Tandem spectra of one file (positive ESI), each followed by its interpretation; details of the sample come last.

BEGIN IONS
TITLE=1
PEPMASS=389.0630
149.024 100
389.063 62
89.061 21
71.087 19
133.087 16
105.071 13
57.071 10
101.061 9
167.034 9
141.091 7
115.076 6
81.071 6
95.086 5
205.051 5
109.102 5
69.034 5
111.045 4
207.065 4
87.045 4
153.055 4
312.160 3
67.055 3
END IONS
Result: Ion C17H18KO8+, likely [M+K]+ of C17H18O8; structure open. This scan alone may not settle the call. (p = 0.76). tR 729 s.
Annotated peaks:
  57.071 C4H9+
  69.034 C4H5O+
  71.087 C5H11+
  81.071 C6H9+
  89.061 C4H9O2+
  95.086 C7H11+
  101.061 C5H9O2+
  105.071 C8H9+
  109.102 C8H13+
  111.045 C6H7O2+
  115.076 C6H11O2+
  133.087 C6H13O3+
  141.091 C8H13O2+
  149.024 C8H5O3+
  167.034 C8H7O4+
  205.051 C11H9O4+
  389.063 C17H18KO8+ (precursor)

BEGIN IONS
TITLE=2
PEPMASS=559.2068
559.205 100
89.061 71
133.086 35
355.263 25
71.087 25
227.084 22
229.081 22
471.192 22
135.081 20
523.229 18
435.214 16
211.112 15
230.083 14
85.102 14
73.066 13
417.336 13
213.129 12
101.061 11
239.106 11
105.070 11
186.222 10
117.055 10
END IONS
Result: Low-mass fragments fit 133.086 C6H13O3+, 117.055 C5H9O3+, 105.070 C8H9+, 101.061 C5H9O2+, 89.061 C4H9O2+, 85.102 C6H13+, 71.087 C5H11+. tR 730 s.

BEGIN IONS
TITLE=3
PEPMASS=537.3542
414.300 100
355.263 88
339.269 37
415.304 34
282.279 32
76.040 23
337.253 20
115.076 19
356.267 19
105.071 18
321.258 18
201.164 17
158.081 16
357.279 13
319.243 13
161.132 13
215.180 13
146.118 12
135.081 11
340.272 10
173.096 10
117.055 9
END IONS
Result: Tentatively CC(CCC(=O)NCC(=O)O)C1CCC2C3C(O)CC4CC(NC(CO)C(=O)O)CCC4(C)C3CCC12C or a related isomer (C29H48N2O7, [M+H]+). Likely class: Steroids and steroid derivatives. This scan alone may not settle the call. (p = 0.60). tR 730 s.
Annotated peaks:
  76.040 C2H6NO2+
  105.071 C8H9+
  115.076 C6H11O2+
  117.055 C5H9O3+
  146.118 C7H16NO2+
  158.081 C7H12NO3+
  161.132 C12H17+
  173.096 C12H13O+
  201.164 C15H21+
  215.180 C16H23+
  282.279 C18H36NO+
  339.269 C24H35O+
  355.263 C24H35O2+
  357.279 C24H37O2+
  414.300 C26H40NO3+

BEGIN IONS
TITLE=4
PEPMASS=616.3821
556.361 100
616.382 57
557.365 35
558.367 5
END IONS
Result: Best ion formula, uncertain: C33H55NNaO8+. (p = 0.51). tR 730 s.
Annotated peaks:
  556.361 C31H51NNaO6+ (C2H4O2 lost)
  616.382 C33H55NNaO8+ (precursor)

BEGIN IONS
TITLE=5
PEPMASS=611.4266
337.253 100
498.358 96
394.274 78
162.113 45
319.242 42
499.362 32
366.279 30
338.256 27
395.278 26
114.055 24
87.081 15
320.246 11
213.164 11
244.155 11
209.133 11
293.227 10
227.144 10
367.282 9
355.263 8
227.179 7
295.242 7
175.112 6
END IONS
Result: Low-mass fragments fit 114.055 C5H8NO2+, 87.081 C5H11O+. tR 730 s.

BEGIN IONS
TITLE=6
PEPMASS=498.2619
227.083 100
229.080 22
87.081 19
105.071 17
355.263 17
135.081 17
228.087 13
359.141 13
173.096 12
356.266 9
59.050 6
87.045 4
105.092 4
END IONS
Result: Tentatively COCCCCOCC(O)COc1ccc(C(C)(C)c2ccc(OCC(O)CCl)cc2)cc1 or a related isomer (C26H37ClO6, [M+NH4]+). Likely class: Benzene and substituted derivatives. (p = 0.52). tR 730 s.
Annotated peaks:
  59.050 C3H7O+
  87.045 C4H7O2+
  87.081 C5H11O+
  105.071 C8H9+
  173.096 C12H13O+
  227.083 C12H16ClO2+
  355.263 C24H35O2+

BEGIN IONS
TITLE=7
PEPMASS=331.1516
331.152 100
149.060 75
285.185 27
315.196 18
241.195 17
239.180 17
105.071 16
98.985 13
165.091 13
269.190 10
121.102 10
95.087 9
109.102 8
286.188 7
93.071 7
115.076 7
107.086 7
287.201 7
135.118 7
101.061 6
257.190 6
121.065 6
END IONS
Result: Ion C17H24NaO5+, likely [M+Na]+ of C17H24O5; structure open. (p = 0.88). tR 733 s.
Annotated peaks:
  93.071 C7H9+
  95.087 C7H11+
  101.061 C5H9O2+
  105.071 C8H9+
  107.086 C8H11+
  109.102 C8H13+
  115.076 C6H11O2+
  121.102 C9H13+
  135.118 C10H15+
  149.060 C9H9O2+
  165.091 C10H13O2+
  331.152 C17H24NaO5+ (precursor)

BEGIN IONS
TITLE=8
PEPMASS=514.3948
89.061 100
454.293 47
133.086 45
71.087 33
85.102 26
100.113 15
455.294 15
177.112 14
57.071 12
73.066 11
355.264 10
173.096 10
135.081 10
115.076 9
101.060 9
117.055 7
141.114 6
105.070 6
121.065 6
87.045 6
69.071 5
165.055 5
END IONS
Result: Tentatively CCCCCCCCCOCCOCCOCCOCCOCCOCCOCCOCCO or a related isomer (C25H52O9, [M+NH4]+). Likely class: Organooxygen compounds. (p = 0.50). tR 734 s.
Ranked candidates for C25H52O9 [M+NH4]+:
  CCCCCCCCCOCCOCCOCCOCCOCCOCCOCCOCCO 0.18
  not listed 0.82
Annotated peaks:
  57.071 C4H9+
  69.071 C5H9+
  71.087 C5H11+
  73.066 C4H9O+
  85.102 C6H13+
  87.045 C4H7O2+
  89.061 C4H9O2+
  101.060 C5H9O2+
  105.070 C8H9+
  115.076 C6H11O2+
  117.055 C5H9O3+
  133.086 C6H13O3+
  165.055 C9H9O3+
  173.096 C12H13O+
  177.112 C8H17O4+

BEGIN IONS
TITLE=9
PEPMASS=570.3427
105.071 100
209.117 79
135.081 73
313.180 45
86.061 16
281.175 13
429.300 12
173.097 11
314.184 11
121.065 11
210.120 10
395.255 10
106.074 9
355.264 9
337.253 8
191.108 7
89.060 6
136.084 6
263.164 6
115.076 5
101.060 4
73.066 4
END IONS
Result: Low-mass fragments fit 105.071 C8H9+, 89.060 C4H9O2+, 86.061 C4H8NO+. tR 735 s.

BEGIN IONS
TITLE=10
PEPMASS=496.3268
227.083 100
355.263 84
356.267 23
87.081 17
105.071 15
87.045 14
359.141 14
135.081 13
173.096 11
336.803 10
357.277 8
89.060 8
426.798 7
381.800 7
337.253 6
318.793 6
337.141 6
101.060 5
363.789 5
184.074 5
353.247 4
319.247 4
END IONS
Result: Ion C27H46NO7+, likely [M+NH4]+ of C27H42O7; structure open. This scan alone may not settle the call. (p = 0.78). tR 735 s.
Ranked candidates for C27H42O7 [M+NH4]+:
  CC(=O)C(=O)OC1CCC2(C)C(C1)CC(O)C1C2CC(O)C2(C)C(C(C)CCC(=O)O)CCC12 0.12
  not listed 0.88
Annotated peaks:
  87.045 C4H7O2+
  87.081 C5H11O+
  101.060 C5H9O2+
  105.071 C8H9+
  173.096 C12H13O+
  337.253 C24H33O+
  353.247 C24H33O2+
  355.263 C24H35O2+

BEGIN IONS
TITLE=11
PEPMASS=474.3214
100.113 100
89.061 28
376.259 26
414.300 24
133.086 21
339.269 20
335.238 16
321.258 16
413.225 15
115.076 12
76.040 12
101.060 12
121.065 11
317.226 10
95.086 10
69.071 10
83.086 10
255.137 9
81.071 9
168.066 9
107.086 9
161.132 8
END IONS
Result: Best ion formula, uncertain: C28H44NO5+. (p = 0.51). tR 735 s.
Annotated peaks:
  69.071 C5H9+
  76.040 C2H6NO2+
  81.071 C6H9+
  83.086 C6H11+
  95.086 C7H11+
  100.113 C6H14N+
  101.060 C5H9O2+
  107.086 C8H11+
  115.076 C6H11O2+
  161.132 C12H17+
  168.066 C8H10NO3+
  321.258 C24H33+
  339.269 C24H35O+
  414.300 C26H40NO3+ (C2H4O2 lost)

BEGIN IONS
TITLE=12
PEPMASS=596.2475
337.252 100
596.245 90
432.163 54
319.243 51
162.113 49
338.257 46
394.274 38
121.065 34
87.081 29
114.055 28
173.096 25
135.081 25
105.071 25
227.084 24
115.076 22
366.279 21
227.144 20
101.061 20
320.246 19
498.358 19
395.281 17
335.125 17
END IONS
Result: Best ion formula, uncertain: C30H39NNaO10+. Another ion of the same compound would help confirm this. (p = 0.69). tR 736 s.
Annotated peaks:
  87.081 C5H11O+
  101.061 C5H9O2+
  105.071 C8H9+
  114.055 C5H8NO2+
  115.076 C6H11O2+
  162.113 C7H16NO3+
  173.096 C12H13O+
  227.144 C16H19O+
  319.243 C24H31+
  335.125 C19H20NaO4+
  432.163 C20H27NNaO8+
  596.245 C30H39NNaO10+ (precursor)

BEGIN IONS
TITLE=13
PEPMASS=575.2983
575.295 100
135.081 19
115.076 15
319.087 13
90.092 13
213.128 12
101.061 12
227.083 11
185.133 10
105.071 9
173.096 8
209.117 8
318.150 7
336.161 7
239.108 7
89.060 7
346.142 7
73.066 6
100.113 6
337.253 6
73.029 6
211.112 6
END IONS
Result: Low-mass fragments fit 115.076 C6H11O2+, 105.071 C8H9+, 101.061 C5H9O2+, 100.113 C6H14N+, 90.092 C4H12NO+, 89.060 C4H9O2+, 73.066 C4H9O+, 73.029 C3H5O2+. tR 736 s.

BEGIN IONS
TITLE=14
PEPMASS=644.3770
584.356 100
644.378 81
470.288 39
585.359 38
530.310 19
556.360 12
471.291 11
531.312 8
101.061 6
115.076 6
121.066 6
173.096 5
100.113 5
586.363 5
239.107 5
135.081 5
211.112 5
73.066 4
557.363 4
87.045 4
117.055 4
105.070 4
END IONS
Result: Best ion formula, uncertain: C34H55NNaO9+. (p = 0.65). tR 736 s.
Annotated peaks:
  73.066 C4H9O+
  87.045 C4H7O2+
  100.113 C6H14N+
  101.061 C5H9O2+
  115.076 C6H11O2+
  117.055 C5H9O3+
  173.096 C12H13O+
  211.112 C15H15O+
  239.107 C16H15O2+
  470.288 C26H41NNaO5+
  584.356 C32H51NNaO7+ (C2H4O2 lost)
  644.378 C34H55NNaO9+ (precursor)

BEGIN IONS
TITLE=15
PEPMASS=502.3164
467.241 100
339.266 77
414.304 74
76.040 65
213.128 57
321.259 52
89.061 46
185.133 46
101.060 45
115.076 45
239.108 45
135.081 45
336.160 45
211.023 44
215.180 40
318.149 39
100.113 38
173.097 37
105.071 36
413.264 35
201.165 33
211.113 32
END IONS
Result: Best ion formula, uncertain: C29H44NO6+. Another ion of the same compound would help confirm this. (p = 0.80). tR 736 s.
Annotated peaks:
  76.040 C2H6NO2+
  100.113 C6H14N+
  101.060 C5H9O2+
  105.071 C8H9+
  115.076 C6H11O2+
  173.097 C12H13O+
  185.133 C14H17+
  201.165 C15H21+
  211.023 C9H7O6+
  211.113 C15H15O+
  213.128 C15H17O+
  215.180 C16H23+
  239.108 C16H15O2+
  318.149 C18H22O5+•
  321.259 C24H33+
  336.160 C18H24O6+•

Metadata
Source: Fusarium fujikuroi
Acquired on: Q Exactive
Material: culture extract
Medium: low-nitrogen ICI medium (6 mM NH4NO3)
Treatment: conditioned medium of R. solanacearum GMI1000 (ralsolamycin producer)
Data set: Fusarium
